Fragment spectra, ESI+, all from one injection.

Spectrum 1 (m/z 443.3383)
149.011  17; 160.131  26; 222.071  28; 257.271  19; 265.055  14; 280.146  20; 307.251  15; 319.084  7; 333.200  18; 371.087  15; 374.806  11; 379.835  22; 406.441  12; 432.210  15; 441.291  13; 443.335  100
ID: Best ion formula, uncertain: C23H48NaO6+. Another ion of the same compound would help confirm this. Some main peaks are unassigned, so the spectrum may be mixed. Elutes at 410 s.

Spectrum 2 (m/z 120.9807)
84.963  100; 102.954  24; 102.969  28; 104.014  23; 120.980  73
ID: Reads as calcium adduct ion (CaCH5O4+). This scan alone may not settle the call. Elutes at 228 s.

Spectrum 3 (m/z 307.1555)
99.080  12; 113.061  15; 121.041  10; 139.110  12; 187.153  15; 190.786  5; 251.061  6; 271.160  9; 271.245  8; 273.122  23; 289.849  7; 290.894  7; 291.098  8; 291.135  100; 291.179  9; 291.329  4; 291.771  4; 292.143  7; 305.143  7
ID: Best ion formula, uncertain: C17H23O5+. This scan alone may not settle the call. Some main peaks are unassigned, so the spectrum may be mixed. Elutes at 192 s.

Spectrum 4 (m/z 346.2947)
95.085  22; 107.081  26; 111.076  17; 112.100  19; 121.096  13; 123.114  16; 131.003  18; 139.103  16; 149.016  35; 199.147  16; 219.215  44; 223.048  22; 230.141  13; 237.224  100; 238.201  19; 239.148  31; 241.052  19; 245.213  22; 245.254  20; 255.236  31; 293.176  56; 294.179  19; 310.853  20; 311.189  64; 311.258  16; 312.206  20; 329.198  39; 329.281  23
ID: Best ion formula, uncertain: C19H40NO4+. Another ion of the same compound would help confirm this. Some main peaks are unassigned, so the spectrum may be mixed. Elutes at 407 s.

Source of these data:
Organism or sample type: Homo sapiens
Instrument: maXis
Run details: method: reverse phase C18, positive ESI, Maxis Impact II; time: Week 7; material: skin swab, chest; clinical group: healthy
Dataset: Lululemon clothes study
